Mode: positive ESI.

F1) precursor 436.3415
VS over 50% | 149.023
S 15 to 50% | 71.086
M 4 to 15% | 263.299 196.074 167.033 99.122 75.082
Likely formula C26H42O4 ([M+NH4]+, ion C26H46NO4+). Class: Benzene and substituted derivatives. Estimated probability 0.92. Eluted at 0.0 min.
Possible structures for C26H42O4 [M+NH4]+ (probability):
- 0.11 Dinonyl phthalate, CCCCCCCCCOC(=O)c1ccccc1C(=O)OCCCCCCCCC
- 0.05 Octyl decyl phthalate, CCCCCCCCCCOC(=O)c1ccccc1C(=O)OCCCCCCCC
- 0.04 1-O-heptyl 2-O-undecyl benzene-1,2-dicarboxylate, CCCCCCCCCCCOC(=O)c1ccccc1C(=O)OCCCCCCC
- 0.03 bis(2-ethylheptyl) benzene-1,2-dicarboxylate, CCCCCC(CC)COC(=O)c1ccccc1C(=O)OCC(CC)CCCCC
- 0.77 other
Fragment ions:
- 71.086 C5H11+
- 149.023 C8H5O3+
- 167.033 C8H7O4+

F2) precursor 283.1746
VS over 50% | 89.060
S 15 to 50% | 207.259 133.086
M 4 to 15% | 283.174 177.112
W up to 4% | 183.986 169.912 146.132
Likely Hexaethylene glycol, OCCOCCOCCOCCOCCOCCO or a close isomer (C12H26O7, [M+H]+). Estimated probability 0.79. Eluted at 0.0 min.
Possible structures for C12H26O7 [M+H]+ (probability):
- 0.41 Hexaethylene glycol, OCCOCCOCCOCCOCCOCCO
- 0.59 other
Fragment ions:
- 89.060 C4H9O2+
- 133.086 C6H13O3+
- 177.112 C8H17O4+
- 283.174 C12H27O7+ precursor

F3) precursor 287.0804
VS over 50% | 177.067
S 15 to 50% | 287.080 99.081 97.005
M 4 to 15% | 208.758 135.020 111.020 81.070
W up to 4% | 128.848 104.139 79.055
Tentatively CCC1(COP(C)(=O)OC)COP(C)(=O)OC1 or a related isomer (C9H20O6P2, [M+H]+). Estimated probability 0.53. Eluted at 0.1 min.
Possible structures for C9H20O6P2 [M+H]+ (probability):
- 0.46 CCC1(COP(C)(=O)OC)COP(C)(=O)OC1
- 0.54 other
Fragment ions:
- 81.070 C6H9+
- 97.005 CH6O3P+
- 99.081 C6H11O+
- 111.020 C2H8O3P+
- 135.020 C4H8O3P+
- 177.067 C7H14O3P+
- 287.080 C9H21O6P2+ precursor

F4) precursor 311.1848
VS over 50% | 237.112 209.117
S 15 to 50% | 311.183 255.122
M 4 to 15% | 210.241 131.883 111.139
Likely formula C17H26O5 ([M+H]+, ion C17H27O5+). Estimated probability 0.82. Eluted at 0.3 min.
Fragment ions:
- 209.117 C12H17O3+
- 237.112 C13H17O4+ loss of C4H10O
- 255.122 C13H19O5+ loss of C4H8
- 311.183 C17H27O5+ precursor

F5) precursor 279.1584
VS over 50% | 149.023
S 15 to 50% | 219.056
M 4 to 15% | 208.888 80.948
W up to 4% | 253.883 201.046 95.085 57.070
Likely formula C16H22O4 ([M+H]+, ion C16H23O4+). Class: Benzene and substituted derivatives. Estimated probability 0.98. Eluted at 0.4 min.
Possible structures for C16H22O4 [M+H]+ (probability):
- 0.30 Dibutyl phthalate, CCCCOC(=O)c1ccccc1C(=O)OCCCC
- 0.06 Diisobutyl phthalate, CC(C)COC(=O)c1ccccc1C(=O)OCC(C)C
- 0.64 other
Fragment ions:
- 149.023 C8H5O3+

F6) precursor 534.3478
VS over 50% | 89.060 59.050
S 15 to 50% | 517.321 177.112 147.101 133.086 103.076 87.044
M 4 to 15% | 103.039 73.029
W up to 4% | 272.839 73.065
[M+NH4]+ of C23H48O12, probably COCCOCCOCCOCCOCCOCCOCCOCCOCCOCCOCCO. Estimated probability 0.72. Eluted at 0.6 min.
Possible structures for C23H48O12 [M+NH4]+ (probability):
- 0.72 COCCOCCOCCOCCOCCOCCOCCOCCOCCOCCOCCO
- 0.28 other
Fragment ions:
- 59.050 C3H7O+
- 73.029 C3H5O2+
- 87.044 C4H7O2+
- 89.060 C4H9O2+
- 103.039 C4H7O3+
- 103.076 C5H11O2+ from *CCOCCOC
- 133.086 C6H13O3+
- 147.101 C7H15O3+ from *CCOCCOCCOC
- 177.112 C8H17O4+
- 517.321 C23H49O12+ loss of NH3

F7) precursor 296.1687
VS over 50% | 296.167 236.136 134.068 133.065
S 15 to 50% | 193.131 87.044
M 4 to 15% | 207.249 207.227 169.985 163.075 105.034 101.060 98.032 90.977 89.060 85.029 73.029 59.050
Fragments with one fitting formula: 101.060 C5H9O2+, 89.060 C4H9O2+, 87.044 C4H7O2+, 85.029 C4H5O2+, 73.029 C3H5O2+, 59.050 C3H7O+. Eluted at 0.6 min.

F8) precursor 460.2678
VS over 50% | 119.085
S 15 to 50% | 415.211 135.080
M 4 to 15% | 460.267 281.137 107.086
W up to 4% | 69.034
Losses from the precursor: C2H7N to 415.211. Formula candidates: C26H38NO6+ (90% of fragment height). Assuming C26H38NO6+: peaks explained: 415.211 C24H31O6+, 135.080 C9H11O+, 119.085 C9H11+, 107.086 C8H11+. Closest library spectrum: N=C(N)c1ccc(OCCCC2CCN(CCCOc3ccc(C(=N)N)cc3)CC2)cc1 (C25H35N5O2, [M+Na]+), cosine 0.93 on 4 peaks; too weak to name it. Eluted at 0.7 min.

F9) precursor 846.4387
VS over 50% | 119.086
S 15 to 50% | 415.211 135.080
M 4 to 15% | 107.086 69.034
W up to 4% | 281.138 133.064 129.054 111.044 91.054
Fragments with one fitting formula: 135.080 C9H11O+, 119.086 C9H11+, 107.086 C8H11+. Eluted at 0.7 min.

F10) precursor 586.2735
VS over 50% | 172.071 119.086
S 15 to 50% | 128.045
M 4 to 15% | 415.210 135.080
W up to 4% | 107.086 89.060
Fragments with one fitting formula: 172.071 C6H10N3O3+, 119.086 C9H11+. Formula candidates: C30H40N3O9+ (100% of fragment height). Eluted at 0.7 min.

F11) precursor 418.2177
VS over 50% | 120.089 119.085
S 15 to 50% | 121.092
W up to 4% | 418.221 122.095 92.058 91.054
Fragments with one fitting formula: 119.085 C9H11+. Formula candidates: C18H32N3O8+ (76% of fragment height). Eluted at 0.7 min.

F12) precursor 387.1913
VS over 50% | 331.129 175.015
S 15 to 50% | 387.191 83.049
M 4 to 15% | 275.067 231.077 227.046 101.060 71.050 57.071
Best ion formula, uncertain: C21H27N2O5+. Estimated probability 0.75. Eluted at 0.7 min.
Fragment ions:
- 57.071 C4H9+
- 71.050 C4H7O+
- 83.049 C5H7O+
- 101.060 C5H9O2+
- 227.046 C12H7N2O3+
- 231.077 C12H11N2O3+
- 275.067 C13H11N2O5+
- 331.129 C17H19N2O5+ loss of C4H8
- 387.191 C21H27N2O5+ precursor

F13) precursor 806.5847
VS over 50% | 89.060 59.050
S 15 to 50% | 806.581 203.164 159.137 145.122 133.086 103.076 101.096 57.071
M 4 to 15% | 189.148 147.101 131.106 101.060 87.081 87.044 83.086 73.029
Likely formula C39H80O15 ([M+NH4]+, ion C39H84NO15+). Estimated probability 0.78. Eluted at 0.7 min.
Fragment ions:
- 57.071 C4H9+
- 59.050 C3H7O+
- 73.029 C3H5O2+
- 83.086 C6H11+
- 87.044 C4H7O2+
- 87.081 C5H11O+
- 89.060 C4H9O2+
- 101.060 C5H9O2+
- 101.096 C6H13O+
- 103.076 C5H11O2+
- 131.106 C7H15O2+
- 133.086 C6H13O3+
- 145.122 C8H17O2+
- 147.101 C7H15O3+
- 159.137 C9H19O2+
- 189.148 C10H21O3+
- 203.164 C11H23O3+
- 806.581 C39H84NO15+ precursor

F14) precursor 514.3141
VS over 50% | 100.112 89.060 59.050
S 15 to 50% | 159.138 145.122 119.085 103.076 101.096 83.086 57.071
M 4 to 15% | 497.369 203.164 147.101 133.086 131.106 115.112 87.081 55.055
Formula candidates: C30H44NO6+ (90% of fragment height). Assuming C30H44NO6+: peaks explained: 203.164 C11H23O3+, 159.138 C9H19O2+, 147.101 C7H15O3+, 145.122 C8H17O2+, 131.106 C7H15O2+, 119.085 C9H11+, 115.112 C7H15O+, 103.076 C5H11O2+, 101.096 C6H13O+, 100.112 C6H14N+, 87.081 C5H11O+, 83.086 C6H11+, 59.050 C3H7O+, 57.071 C4H9+, 55.055 C4H7+. Eluted at 0.8 min.

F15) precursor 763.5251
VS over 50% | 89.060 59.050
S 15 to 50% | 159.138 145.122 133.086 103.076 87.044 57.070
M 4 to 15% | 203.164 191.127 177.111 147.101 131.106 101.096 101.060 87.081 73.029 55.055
Fragments with one fitting formula: 103.076 C5H11O2+, 101.096 C6H13O+, 101.060 C5H9O2+, 89.060 C4H9O2+, 87.081 C5H11O+, 87.044 C4H7O2+, 73.029 C3H5O2+, 59.050 C3H7O+, 57.070 C4H9+, 55.055 C4H7+. Commonly read as 89.060 (polyethylene glycol unit), though other structures fit. Eluted at 0.8 min.

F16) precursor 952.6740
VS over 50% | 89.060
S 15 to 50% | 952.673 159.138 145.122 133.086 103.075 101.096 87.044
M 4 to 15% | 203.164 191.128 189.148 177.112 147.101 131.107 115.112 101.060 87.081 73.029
Fragments with one fitting formula: 131.107 C7H15O2+, 115.112 C7H15O+, 103.075 C5H11O2+, 101.096 C6H13O+, 101.060 C5H9O2+, 89.060 C4H9O2+, 87.081 C5H11O+, 87.044 C4H7O2+, 73.029 C3H5O2+. Commonly read as 89.060 (polyethylene glycol unit), though other structures fit. Eluted at 0.8 min.

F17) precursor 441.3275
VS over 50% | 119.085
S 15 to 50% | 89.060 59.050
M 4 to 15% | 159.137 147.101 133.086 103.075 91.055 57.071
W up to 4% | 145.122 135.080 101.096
Fragments with one fitting formula: 119.085 C9H11+, 103.075 C5H11O2+, 89.060 C4H9O2+, 59.050 C3H7O+, 57.071 C4H9+. Commonly read as 89.060 (polyethylene glycol unit), though other structures fit. Eluted at 0.8 min.

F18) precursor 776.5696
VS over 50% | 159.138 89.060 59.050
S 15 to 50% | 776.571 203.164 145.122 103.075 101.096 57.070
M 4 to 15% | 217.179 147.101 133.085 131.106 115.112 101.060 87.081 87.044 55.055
Likely formula C38H78O14 ([M+NH4]+, ion C38H82NO14+). Estimated probability 0.79. Eluted at 0.8 min.
Fragment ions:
- 55.055 C4H7+
- 57.070 C4H9+
- 59.050 C3H7O+
- 87.044 C4H7O2+
- 87.081 C5H11O+
- 89.060 C4H9O2+
- 101.060 C5H9O2+
- 101.096 C6H13O+
- 103.075 C5H11O2+
- 115.112 C7H15O+
- 131.106 C7H15O2+
- 133.085 C6H13O3+
- 145.122 C8H17O2+
- 147.101 C7H15O3+
- 159.138 C9H19O2+
- 203.164 C11H23O3+
- 217.179 C12H25O3+
- 776.571 C38H82NO14+ precursor

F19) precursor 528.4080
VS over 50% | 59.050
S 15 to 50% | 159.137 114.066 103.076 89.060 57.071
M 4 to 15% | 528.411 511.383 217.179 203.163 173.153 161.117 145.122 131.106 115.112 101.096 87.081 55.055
Likely formula C26H54O9 ([M+NH4]+, ion C26H58NO9+). Class: Organooxygen compounds. Estimated probability 0.89. Eluted at 0.9 min.
Fragment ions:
- 55.055 C4H7+
- 57.071 C4H9+
- 59.050 C3H7O+
- 87.081 C5H11O+
- 89.060 C4H9O2+
- 101.096 C6H13O+
- 103.076 C5H11O2+
- 115.112 C7H15O+
- 131.106 C7H15O2+
- 145.122 C8H17O2+
- 159.137 C9H19O2+
- 161.117 C8H17O3+
- 173.153 C10H21O2+
- 203.163 C11H23O3+
- 217.179 C12H25O3+
- 511.383 C26H55O9+ loss of NH3
- 528.411 C26H58NO9+ precursor

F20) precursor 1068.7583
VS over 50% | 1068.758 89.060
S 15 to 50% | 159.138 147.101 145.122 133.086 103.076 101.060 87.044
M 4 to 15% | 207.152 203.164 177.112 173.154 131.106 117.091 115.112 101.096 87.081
Fragments with one fitting formula: 173.154 C10H21O2+, 117.091 C6H13O2+, 115.112 C7H15O+, 103.076 C5H11O2+, 101.096 C6H13O+, 101.060 C5H9O2+, 89.060 C4H9O2+, 87.081 C5H11O+, 87.044 C4H7O2+. Commonly read as 89.060 (polyethylene glycol unit), though other structures fit. Eluted at 0.9 min.

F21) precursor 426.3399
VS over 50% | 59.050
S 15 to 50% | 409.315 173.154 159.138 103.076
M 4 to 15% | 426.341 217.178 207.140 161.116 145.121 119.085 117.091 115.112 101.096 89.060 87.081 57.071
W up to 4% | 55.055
Likely formula C21H44O7 ([M+NH4]+, ion C21H48NO7+). Estimated probability 0.84. Eluted at 0.9 min.
Fragment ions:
- 57.071 C4H9+
- 59.050 C3H7O+
- 87.081 C5H11O+
- 89.060 C4H9O2+
- 101.096 C6H13O+
- 103.076 C5H11O2+
- 115.112 C7H15O+
- 117.091 C6H13O2+
- 119.085 C9H11+
- 159.138 C9H19O2+
- 161.116 C8H17O3+
- 173.154 C10H21O2+
- 409.315 C21H45O7+ loss of NH3
- 426.341 C21H48NO7+ precursor

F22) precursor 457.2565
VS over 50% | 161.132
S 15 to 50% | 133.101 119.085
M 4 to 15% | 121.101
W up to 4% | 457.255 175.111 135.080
Formula candidates: C27H37O6+ (93% of fragment height). Assuming C27H37O6+: fragments: 161.132 C12H17+, 133.101 C10H13+, 121.101 C9H13+, 119.085 C9H11+. Eluted at 0.9 min.

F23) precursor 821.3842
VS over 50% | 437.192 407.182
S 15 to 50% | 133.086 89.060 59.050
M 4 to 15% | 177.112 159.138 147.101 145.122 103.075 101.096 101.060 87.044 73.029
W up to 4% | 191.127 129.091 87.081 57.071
Fragments with one fitting formula: 159.138 C9H19O2+, 103.075 C5H11O2+, 101.060 C5H9O2+, 89.060 C4H9O2+, 87.044 C4H7O2+, 73.029 C3H5O2+, 59.050 C3H7O+. Commonly read as 89.060 (polyethylene glycol unit), though other structures fit. Eluted at 0.9 min.

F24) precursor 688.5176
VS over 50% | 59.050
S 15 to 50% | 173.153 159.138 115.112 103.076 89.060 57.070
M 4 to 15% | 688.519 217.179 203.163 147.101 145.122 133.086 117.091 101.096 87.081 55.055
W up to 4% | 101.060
Likely formula C34H70O12 ([M+NH4]+, ion C34H74NO12+). Estimated probability 0.89. Eluted at 0.9 min.
Fragment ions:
- 55.055 C4H7+
- 57.070 C4H9+
- 59.050 C3H7O+
- 87.081 C5H11O+
- 89.060 C4H9O2+
- 101.096 C6H13O+
- 103.076 C5H11O2+
- 115.112 C7H15O+
- 117.091 C6H13O2+
- 133.086 C6H13O3+
- 145.122 C8H17O2+
- 147.101 C7H15O3+
- 159.138 C9H19O2+
- 173.153 C10H21O2+
- 217.179 C12H25O3+
- 688.519 C34H74NO12+ precursor

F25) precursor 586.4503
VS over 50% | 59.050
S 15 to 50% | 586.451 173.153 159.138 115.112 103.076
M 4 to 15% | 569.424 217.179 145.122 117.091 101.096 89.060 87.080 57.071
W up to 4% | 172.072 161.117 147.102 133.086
Likely formula C29H60O10 ([M+NH4]+, ion C29H64NO10+). Estimated probability 0.89. Eluted at 0.9 min.
Fragment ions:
- 57.071 C4H9+
- 59.050 C3H7O+
- 87.080 C5H11O+
- 89.060 C4H9O2+
- 101.096 C6H13O+
- 103.076 C5H11O2+
- 115.112 C7H15O+
- 117.091 C6H13O2+
- 145.122 C8H17O2+
- 159.138 C9H19O2+
- 173.153 C10H21O2+
- 217.179 C12H25O3+
- 569.424 C29H61O10+ loss of NH3
- 586.451 C29H64NO10+ precursor

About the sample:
Species: Homo sapiens
Instrument: Q-Exactive HF
Time: after training
Treatment: after mindfulness training
Data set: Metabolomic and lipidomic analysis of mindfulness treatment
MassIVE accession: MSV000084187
